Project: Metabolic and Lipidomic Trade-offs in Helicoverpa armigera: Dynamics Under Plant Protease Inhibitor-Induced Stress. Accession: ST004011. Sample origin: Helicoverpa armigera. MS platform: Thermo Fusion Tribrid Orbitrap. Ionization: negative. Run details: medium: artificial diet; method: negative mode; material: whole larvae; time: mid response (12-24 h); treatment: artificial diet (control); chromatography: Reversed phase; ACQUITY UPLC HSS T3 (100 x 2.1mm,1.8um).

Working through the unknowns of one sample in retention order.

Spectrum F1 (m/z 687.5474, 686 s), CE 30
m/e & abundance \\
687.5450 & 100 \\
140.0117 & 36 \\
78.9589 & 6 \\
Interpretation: Likely the lipid PE-Cer 36:1;O2 (C38H77N2O6P, [M-H]-). (p = 0.76).
Peak formulas, by exact mass: 78.9589: O3P- | 140.0117: C2H7NO4P- | 687.5450: C38H76N2O6P- (precursor)

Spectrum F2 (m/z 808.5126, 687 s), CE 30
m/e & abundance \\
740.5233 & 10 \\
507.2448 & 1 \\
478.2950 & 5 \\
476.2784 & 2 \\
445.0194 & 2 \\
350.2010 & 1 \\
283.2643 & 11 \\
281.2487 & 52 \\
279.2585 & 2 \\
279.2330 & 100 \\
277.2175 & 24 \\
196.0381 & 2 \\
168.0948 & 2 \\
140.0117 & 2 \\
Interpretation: Likely the lipid PE 36:3 (C41H76NO8P, [M-H+HCOONa]-). Another ion of the same compound would help confirm this. (p = 0.76).
Peak formulas, by exact mass: 277.2175: C18H29O2- | 279.2330: C18H31O2- | 281.2487: C18H33O2- | 283.2643: C18H35O2- | 478.2950: C23H45NO7P-

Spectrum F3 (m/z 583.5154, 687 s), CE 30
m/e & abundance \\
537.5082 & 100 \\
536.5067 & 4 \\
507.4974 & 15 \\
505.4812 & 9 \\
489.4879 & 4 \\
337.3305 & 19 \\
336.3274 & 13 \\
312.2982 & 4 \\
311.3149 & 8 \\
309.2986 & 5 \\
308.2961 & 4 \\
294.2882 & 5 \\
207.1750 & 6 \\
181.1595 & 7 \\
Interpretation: Composition C35H68NO5-; not identified further. What was isolated is the M+1 isotope of that ion.

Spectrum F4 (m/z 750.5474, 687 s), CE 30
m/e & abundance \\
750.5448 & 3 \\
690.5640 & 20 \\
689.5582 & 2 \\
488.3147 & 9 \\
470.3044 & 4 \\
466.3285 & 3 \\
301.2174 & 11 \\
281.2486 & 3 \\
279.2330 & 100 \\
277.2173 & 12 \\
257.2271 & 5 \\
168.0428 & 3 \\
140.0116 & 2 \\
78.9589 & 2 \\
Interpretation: Tentative composition C43H77NO7P-. Another ion of the same compound would help confirm this. (p = 0.80).
Peak formulas, by exact mass: 257.2271: C19H29- | 277.2173: C18H29O2- | 279.2330: C18H31O2- | 301.2174: C20H29O2- | 488.3147: C25H47NO6P- | 750.5448: C43H77NO7P- (precursor)

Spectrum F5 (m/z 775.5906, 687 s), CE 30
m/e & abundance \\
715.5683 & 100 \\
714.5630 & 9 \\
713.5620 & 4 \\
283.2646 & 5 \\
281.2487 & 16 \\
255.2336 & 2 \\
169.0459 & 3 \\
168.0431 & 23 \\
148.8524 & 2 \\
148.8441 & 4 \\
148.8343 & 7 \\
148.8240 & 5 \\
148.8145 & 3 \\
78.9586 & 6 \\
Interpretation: Tentatively the lipid SM 36:2;O2 (C41H81N2O6P, [M+HCOO]-). What was isolated is the M+2 isotope of that ion. (p = 0.77)

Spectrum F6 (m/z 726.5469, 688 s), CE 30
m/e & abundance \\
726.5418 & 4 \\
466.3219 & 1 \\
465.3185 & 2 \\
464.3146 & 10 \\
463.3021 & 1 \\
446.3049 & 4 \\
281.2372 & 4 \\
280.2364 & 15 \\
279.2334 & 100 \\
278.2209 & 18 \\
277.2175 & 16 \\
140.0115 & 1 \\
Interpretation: Tentatively the lipid PE O-36:3 (C41H78NO7P, [M-H]-). (p = 0.54).
Peak formulas, by exact mass: 277.2175: C18H29O2- | 279.2334: C18H31O2- | 464.3146: C23H47NO6P- | 726.5418: C41H77NO7P- (precursor)

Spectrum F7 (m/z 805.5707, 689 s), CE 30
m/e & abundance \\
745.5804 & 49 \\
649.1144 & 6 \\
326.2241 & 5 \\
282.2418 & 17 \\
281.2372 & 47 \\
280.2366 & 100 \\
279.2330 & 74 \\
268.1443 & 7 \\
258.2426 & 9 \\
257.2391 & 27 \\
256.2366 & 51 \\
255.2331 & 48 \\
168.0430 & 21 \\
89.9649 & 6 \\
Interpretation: Tentative composition C42H82N2O10P-. Another ion of the same compound would help confirm this.

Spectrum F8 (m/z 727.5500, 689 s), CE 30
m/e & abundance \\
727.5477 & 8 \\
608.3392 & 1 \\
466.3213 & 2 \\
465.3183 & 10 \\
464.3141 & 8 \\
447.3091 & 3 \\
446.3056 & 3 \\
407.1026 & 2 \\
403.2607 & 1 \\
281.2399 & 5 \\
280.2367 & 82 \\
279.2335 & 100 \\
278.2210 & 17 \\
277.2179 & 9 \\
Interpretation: Composition C41H77NO7P-; not identified further. What was isolated is the M+1 isotope of that ion.
